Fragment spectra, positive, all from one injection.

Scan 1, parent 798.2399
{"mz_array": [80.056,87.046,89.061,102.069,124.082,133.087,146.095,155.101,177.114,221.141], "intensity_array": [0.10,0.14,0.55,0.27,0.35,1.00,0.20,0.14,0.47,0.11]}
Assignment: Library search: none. No confident formula. Small ions: 89.061 C4H9O2+, 87.046 C4H7O2+. Often a marker: 89.061 (polyethylene glycol unit); isomers are possible. Elutes at 5.4 min.

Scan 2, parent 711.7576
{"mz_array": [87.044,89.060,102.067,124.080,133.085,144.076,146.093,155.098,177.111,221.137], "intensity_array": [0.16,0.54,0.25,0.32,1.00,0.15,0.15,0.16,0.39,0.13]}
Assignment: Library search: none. No confident formula. Small ions: 89.060 C4H9O2+, 87.044 C4H7O2+. Often a marker: 89.060 (polyethylene glycol unit); isomers are possible. Elutes at 5.1 min.

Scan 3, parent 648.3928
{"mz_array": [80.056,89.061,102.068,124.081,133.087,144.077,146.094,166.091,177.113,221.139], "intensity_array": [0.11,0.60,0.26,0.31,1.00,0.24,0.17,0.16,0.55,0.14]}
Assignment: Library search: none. No confident formula. Small ions: 89.061 C4H9O2+. Often a marker: 89.061 (polyethylene glycol unit); isomers are possible. Elutes at 5.3 min.

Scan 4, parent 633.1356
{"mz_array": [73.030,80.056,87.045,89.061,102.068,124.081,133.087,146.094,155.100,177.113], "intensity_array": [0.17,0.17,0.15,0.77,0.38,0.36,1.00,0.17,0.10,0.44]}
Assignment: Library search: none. No confident formula. Small ions: 89.061 C4H9O2+, 87.045 C4H7O2+, 73.030 C3H5O2+. Often a marker: 89.061 (polyethylene glycol unit); isomers are possible. Elutes at 5.3 min.

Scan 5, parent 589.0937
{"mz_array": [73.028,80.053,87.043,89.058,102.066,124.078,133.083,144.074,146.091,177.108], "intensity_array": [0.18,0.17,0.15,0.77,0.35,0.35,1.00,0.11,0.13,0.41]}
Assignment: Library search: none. No confident formula. Small ions: 89.058 C4H9O2+, 87.043 C4H7O2+, 73.028 C3H5O2+. Often a marker: 89.058 (polyethylene glycol unit); isomers are possible. Elutes at 5.2 min.

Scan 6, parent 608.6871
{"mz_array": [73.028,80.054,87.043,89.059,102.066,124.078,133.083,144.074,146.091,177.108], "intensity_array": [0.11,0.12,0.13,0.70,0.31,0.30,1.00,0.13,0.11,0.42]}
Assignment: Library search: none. No confident formula. Small ions: 89.059 C4H9O2+, 87.043 C4H7O2+, 73.028 C3H5O2+. Often a marker: 89.059 (polyethylene glycol unit); isomers are possible. Elutes at 5.0 min.

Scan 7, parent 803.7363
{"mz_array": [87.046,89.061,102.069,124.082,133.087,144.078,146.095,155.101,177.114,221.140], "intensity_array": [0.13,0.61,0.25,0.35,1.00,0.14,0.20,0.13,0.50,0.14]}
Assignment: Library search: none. No confident formula. Small ions: 89.061 C4H9O2+, 87.046 C4H7O2+. Often a marker: 89.061 (polyethylene glycol unit); isomers are possible. Elutes at 5.4 min.

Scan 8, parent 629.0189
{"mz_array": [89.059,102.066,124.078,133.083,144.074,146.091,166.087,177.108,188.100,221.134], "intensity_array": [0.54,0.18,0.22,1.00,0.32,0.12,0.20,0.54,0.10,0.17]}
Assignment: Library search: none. No confident formula. Small ions: 89.059 C4H9O2+. Often a marker: 89.059 (polyethylene glycol unit); isomers are possible. Elutes at 5.0 min.

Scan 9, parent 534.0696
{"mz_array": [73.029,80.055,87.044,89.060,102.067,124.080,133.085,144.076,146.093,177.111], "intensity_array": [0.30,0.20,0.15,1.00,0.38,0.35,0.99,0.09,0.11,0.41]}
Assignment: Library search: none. No confident formula. Small ions: 144.076 C5H10N3O2+, 89.060 C4H9O2+, 87.044 C4H7O2+, 73.029 C3H5O2+. Often a marker: 89.060 (polyethylene glycol unit); isomers are possible. Elutes at 5.1 min.

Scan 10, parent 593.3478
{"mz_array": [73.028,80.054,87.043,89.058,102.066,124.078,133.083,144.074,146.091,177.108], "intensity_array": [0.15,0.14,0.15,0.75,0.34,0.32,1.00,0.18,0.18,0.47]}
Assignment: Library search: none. No confident formula. Small ions: 89.058 C4H9O2+, 87.043 C4H7O2+, 73.028 C3H5O2+. Often a marker: 89.058 (polyethylene glycol unit); isomers are possible. Elutes at 5.2 min.

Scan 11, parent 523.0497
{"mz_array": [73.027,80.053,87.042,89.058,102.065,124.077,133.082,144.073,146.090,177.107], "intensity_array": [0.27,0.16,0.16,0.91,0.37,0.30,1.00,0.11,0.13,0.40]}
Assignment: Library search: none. No confident formula. Small ions: 102.065 C3H8N3O+, 73.027 C3H5O2+. Elutes at 5.1 min.

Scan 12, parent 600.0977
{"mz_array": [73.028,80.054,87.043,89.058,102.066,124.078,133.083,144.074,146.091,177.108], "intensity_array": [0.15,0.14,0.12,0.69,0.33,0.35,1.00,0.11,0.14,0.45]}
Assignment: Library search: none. No confident formula. Small ions: 89.058 C4H9O2+, 87.043 C4H7O2+, 73.028 C3H5O2+. Often a marker: 89.058 (polyethylene glycol unit); isomers are possible. Elutes at 5.2 min.

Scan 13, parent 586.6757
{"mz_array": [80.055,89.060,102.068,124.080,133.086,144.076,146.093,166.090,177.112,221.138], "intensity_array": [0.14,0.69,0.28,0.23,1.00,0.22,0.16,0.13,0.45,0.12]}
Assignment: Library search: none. No confident formula. Small ions: 89.060 C4H9O2+. Often a marker: 89.060 (polyethylene glycol unit); isomers are possible. Elutes at 5.0 min.

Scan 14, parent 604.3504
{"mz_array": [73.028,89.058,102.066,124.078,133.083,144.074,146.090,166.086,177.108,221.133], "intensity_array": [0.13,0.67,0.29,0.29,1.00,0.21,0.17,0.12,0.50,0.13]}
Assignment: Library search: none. No confident formula. Small ions: 89.058 C4H9O2+, 73.028 C3H5O2+. Often a marker: 89.058 (polyethylene glycol unit); isomers are possible. Elutes at 5.2 min.

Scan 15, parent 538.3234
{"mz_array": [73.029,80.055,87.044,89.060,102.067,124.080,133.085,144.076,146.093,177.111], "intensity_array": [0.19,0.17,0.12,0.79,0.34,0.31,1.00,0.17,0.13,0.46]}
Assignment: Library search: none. No confident formula. Small ions: 144.076 C5H10N3O2+, 89.060 C4H9O2+, 87.044 C4H7O2+, 73.029 C3H5O2+. Often a marker: 89.060 (polyethylene glycol unit); isomers are possible. Elutes at 5.1 min.

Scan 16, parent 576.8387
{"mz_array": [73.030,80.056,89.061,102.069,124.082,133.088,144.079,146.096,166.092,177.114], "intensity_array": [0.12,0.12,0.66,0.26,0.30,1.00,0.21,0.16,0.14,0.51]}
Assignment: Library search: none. No confident formula. Small ions: 89.061 C4H9O2+, 73.030 C3H5O2+. Often a marker: 89.061 (polyethylene glycol unit); isomers are possible. Elutes at 5.2 min.

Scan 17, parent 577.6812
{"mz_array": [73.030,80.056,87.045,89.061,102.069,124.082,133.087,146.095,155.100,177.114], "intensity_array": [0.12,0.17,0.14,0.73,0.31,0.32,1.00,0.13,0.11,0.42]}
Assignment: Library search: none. No confident formula. Small ions: 89.061 C4H9O2+, 87.045 C4H7O2+, 73.030 C3H5O2+. Often a marker: 89.061 (polyethylene glycol unit); isomers are possible. Elutes at 5.0 min.

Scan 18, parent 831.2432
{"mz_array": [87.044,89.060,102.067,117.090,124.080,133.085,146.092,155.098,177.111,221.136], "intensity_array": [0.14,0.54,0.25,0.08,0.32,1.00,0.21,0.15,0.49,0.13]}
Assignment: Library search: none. No confident formula. Small ions: 89.060 C4H9O2+, 87.044 C4H7O2+. Often a marker: 89.060 (polyethylene glycol unit); isomers are possible. Elutes at 5.4 min.

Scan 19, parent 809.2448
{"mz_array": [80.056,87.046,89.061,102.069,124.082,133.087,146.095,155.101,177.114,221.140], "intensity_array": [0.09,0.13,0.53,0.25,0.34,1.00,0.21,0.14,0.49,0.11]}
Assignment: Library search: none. No confident formula. Small ions: 89.061 C4H9O2+, 87.046 C4H7O2+. Often a marker: 89.061 (polyethylene glycol unit); isomers are possible. Elutes at 5.4 min.

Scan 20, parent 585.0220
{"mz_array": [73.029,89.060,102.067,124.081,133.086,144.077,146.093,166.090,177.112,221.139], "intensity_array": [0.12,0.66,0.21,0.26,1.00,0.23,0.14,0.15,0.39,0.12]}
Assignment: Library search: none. No confident formula. Small ions: 89.060 C4H9O2+, 73.029 C3H5O2+. Often a marker: 89.060 (polyethylene glycol unit); isomers are possible. Elutes at 5.0 min.

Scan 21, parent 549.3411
{"mz_array": [73.030,80.056,89.061,102.069,124.083,133.088,144.079,146.095,177.115,221.141], "intensity_array": [0.22,0.19,0.85,0.38,0.38,1.00,0.17,0.18,0.47,0.16], "ion": ["C3H5O2+","","","","","","","C10H12N+","",""]}
Assignment: Tentative composition C32H45N4O4+. This scan alone may not settle the call. Elutes at 5.2 min.

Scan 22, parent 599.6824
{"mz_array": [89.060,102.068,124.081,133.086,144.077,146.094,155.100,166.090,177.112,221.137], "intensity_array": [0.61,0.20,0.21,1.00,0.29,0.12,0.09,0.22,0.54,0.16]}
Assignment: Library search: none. No confident formula. Small ions: 89.060 C4H9O2+. Often a marker: 89.060 (polyethylene glycol unit); isomers are possible. Elutes at 5.0 min.

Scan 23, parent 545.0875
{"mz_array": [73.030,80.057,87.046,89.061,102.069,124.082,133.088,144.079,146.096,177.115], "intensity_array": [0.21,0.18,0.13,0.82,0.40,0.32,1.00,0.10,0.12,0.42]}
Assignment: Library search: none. No confident formula. Small ions: 89.061 C4H9O2+, 87.046 C4H7O2+, 73.030 C3H5O2+. Often a marker: 89.061 (polyethylene glycol unit); isomers are possible. Elutes at 5.2 min.

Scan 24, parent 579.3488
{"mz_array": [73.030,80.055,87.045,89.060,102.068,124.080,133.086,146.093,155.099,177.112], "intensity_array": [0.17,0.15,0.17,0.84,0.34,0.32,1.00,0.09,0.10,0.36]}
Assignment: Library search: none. No confident formula. Small ions: 89.060 C4H9O2+, 87.045 C4H7O2+, 73.030 C3H5O2+. Often a marker: 89.060 (polyethylene glycol unit); isomers are possible. Elutes at 5.0 min.

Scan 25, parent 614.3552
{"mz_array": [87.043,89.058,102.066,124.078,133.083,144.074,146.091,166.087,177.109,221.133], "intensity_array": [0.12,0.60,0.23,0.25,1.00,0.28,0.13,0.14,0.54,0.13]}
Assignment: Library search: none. No confident formula. Small ions: 89.058 C4H9O2+, 87.043 C4H7O2+. Often a marker: 89.058 (polyethylene glycol unit); isomers are possible. Elutes at 5.0 min.

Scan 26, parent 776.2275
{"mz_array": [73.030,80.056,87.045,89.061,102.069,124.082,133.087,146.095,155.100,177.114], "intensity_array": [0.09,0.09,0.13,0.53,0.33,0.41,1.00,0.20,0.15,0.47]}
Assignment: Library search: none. No confident formula. Small ions: 89.061 C4H9O2+, 87.045 C4H7O2+, 73.030 C3H5O2+. Often a marker: 89.061 (polyethylene glycol unit); isomers are possible. Elutes at 5.4 min.

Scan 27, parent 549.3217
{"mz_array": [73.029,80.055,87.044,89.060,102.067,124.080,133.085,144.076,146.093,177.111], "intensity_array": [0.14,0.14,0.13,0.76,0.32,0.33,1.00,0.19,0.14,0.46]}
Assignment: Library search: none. No confident formula. Small ions: 144.076 C5H10N3O2+, 89.060 C4H9O2+, 87.044 C4H7O2+, 73.029 C3H5O2+. Often a marker: 89.060 (polyethylene glycol unit); isomers are possible. Elutes at 5.1 min.

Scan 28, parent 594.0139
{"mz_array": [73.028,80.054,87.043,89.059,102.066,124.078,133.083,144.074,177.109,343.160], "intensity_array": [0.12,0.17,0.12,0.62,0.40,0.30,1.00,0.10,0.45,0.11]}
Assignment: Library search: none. No confident formula. Small ions: 89.059 C4H9O2+, 73.028 C3H5O2+. Often a marker: 89.059 (polyethylene glycol unit); isomers are possible. Elutes at 5.0 min.

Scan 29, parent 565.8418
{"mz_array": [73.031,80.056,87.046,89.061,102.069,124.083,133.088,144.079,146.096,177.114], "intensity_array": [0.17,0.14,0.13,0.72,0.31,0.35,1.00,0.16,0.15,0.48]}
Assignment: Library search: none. No confident formula. Small ions: 89.061 C4H9O2+, 87.046 C4H7O2+. Often a marker: 89.061 (polyethylene glycol unit); isomers are possible. Elutes at 5.2 min.

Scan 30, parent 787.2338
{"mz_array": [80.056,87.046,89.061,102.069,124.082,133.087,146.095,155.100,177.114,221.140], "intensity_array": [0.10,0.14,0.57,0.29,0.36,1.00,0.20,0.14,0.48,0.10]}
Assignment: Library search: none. No confident formula. Small ions: 89.061 C4H9O2+, 87.046 C4H7O2+. Often a marker: 89.061 (polyethylene glycol unit); isomers are possible. Elutes at 5.4 min.

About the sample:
Species: Homo sapiens
Instrument: maXis
Preparation in this study: Dry fecal swabs extracted with 90% ethanol, resuspended in 50% methanol; internal standards sulfonamides; C18 reverse-phase UHPLC, Bruker maXis Impact HD, positive ESI.
Method: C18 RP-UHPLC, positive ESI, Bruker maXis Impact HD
Material: feces (swab extract)
Extract: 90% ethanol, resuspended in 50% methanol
Project: feeding study
